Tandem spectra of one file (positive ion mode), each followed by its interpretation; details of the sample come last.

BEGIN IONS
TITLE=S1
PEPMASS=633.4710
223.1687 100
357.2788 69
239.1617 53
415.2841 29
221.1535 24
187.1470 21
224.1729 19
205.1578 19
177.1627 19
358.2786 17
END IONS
Ion C38H65O7+, likely [M+H]+ of C38H64O7; structure open. Retention time: 81 s.
Peak formulas, by exact mass: 177.1627 C13H21+; 187.1470 C14H19+; 205.1578 C14H21O+; 221.1535 C14H21O2+; 223.1687 C14H23O2+; 357.2788 C24H37O2+; 415.2841 C26H39O4+

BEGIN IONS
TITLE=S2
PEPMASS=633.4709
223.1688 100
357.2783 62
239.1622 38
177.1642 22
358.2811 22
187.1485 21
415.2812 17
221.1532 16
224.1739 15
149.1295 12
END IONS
Ion C38H65O7+, likely [M+H]+ of C38H64O7; structure open. Class: Steroids and steroid derivatives. Retention time: 84 s.
Peak formulas, by exact mass: 177.1642 C13H21+; 187.1485 C14H19+; 221.1532 C14H21O2+; 223.1688 C14H23O2+; 357.2783 C24H37O2+

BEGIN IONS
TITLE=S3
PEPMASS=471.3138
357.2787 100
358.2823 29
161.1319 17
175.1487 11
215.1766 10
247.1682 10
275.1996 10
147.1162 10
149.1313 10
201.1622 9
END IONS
Small ions: 147.1162 C11H15+. Retention time: 89 s.

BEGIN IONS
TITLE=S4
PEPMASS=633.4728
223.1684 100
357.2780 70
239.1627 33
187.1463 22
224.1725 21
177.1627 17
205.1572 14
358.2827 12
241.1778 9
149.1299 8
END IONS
Ion C38H65O7+, likely [M+H]+ of C38H64O7; structure open. Class: Steroids and steroid derivatives. Retention time: 91 s.
Peak formulas, by exact mass: 177.1627 C13H21+; 223.1684 C14H23O2+; 239.1627 C14H23O3+; 357.2780 C24H37O2+

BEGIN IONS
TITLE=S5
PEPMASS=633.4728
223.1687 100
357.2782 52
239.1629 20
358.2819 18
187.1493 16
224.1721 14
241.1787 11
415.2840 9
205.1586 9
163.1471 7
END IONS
Ion C38H65O7+, likely [M+H]+ of C38H64O7; structure open. Retention time: 95 s.
Peak formulas, by exact mass: 205.1586 C14H21O+; 223.1687 C14H23O2+; 239.1629 C14H23O3+; 241.1787 C14H25O3+; 357.2782 C24H37O2+; 415.2840 C26H39O4+

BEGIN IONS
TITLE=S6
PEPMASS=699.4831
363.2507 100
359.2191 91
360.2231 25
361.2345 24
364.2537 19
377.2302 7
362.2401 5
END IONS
Tentative composition C40H68NaO8+. Retention time: 137 s.
Peak formulas, by exact mass: 359.2191 C20H32NaO4+; 361.2345 C20H34NaO4+

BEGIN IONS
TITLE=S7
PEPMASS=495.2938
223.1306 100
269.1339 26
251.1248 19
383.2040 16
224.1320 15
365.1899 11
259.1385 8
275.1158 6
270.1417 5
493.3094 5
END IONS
Tentative composition C25H44NaO8+. Retention time: 151 s.
Peak formulas, by exact mass: 223.1306 C11H20NaO3+; 251.1248 C12H20NaO4+

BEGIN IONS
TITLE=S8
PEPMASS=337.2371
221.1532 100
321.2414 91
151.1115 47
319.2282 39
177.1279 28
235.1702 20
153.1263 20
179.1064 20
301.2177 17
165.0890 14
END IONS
Tentative composition C20H33O4+. This ion alone may not settle the call. Retention time: 152 s.
Peak formulas, by exact mass: 151.1115 C10H15O+; 153.1263 C10H17O+; 177.1279 C12H17O+; 179.1064 C11H15O2+; 221.1532 C14H21O2+

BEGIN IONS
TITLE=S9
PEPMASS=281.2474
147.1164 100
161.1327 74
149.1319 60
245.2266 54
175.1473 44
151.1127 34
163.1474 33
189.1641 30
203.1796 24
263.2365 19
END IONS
Tentative composition C18H33O2+. This scan alone may not settle the call. Retention time: 155 s.
Peak formulas, by exact mass: 147.1164 C11H15+; 203.1796 C15H23+ (loss of C3H10O2); 245.2266 C18H29+ (loss of 2 H2O); 263.2365 C18H31O+ (loss of H2O)

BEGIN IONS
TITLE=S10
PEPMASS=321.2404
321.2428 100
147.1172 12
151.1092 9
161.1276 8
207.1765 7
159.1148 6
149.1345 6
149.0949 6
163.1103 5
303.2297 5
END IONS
Mass differences fit H2O to 303.2297. Retention time: 159 s.

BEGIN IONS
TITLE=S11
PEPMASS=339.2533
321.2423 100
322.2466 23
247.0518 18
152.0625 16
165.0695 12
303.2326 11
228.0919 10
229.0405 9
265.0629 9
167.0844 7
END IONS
Ion C20H35O4+, likely [M+H]+ of C20H34O4; structure open. Retention time: 165 s.
Peak formulas, by exact mass: 167.0844 C13H11+; 303.2326 C20H31O2+ (loss of 2 H2O); 321.2423 C20H33O3+ (loss of H2O)

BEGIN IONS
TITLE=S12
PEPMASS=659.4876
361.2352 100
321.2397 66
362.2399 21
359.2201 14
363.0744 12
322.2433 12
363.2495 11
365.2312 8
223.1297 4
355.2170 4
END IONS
Tentative composition C38H68NaO7+. Retention time: 166 s.
Peak formulas, by exact mass: 223.1297 C11H20NaO3+; 321.2397 C18H34NaO3+; 363.2495 C20H36NaO4+; 365.2312 C21H33O5+

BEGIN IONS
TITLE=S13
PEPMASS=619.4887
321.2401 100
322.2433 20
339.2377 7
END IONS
Tentative composition C36H68NaO6+. Retention time: 169 s.
Peak formulas, by exact mass: 321.2401 C18H34NaO3+

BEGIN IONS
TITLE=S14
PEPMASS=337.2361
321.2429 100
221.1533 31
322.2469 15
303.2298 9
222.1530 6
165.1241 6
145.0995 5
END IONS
Tentative formulas, best first: C20H33O4+ (score 0.29, explains 53%). Retention time: 174 s.

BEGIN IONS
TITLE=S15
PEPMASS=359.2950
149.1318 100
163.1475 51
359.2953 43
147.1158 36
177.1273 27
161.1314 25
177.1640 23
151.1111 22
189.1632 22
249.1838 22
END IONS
Tentatively Lithocholic acid, CC(CCC(=O)O)C1CCC2C3CCC4CC(O)CCC4(C)C3CCC12C or a related isomer (C24H40O3, [M+H-H2O]+). Retention time: 182 s.
Peak formulas, by exact mass: 147.1158 C11H15+; 151.1111 C10H15O+; 177.1273 C12H17O+; 177.1640 C13H21+; 189.1632 C14H21+; 249.1838 C16H25O2+; 359.2953 C24H39O2+ (precursor)

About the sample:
MS platform: maXis
Sample: material: synthetic acyl ester mixture with fatty acid C20:2; run type: standard; method: LC-MS/MS, maXis Q-ToF, positive mode
Data set: Synthetic mixtures of acyl esters
Tags: acyl esters, lipid
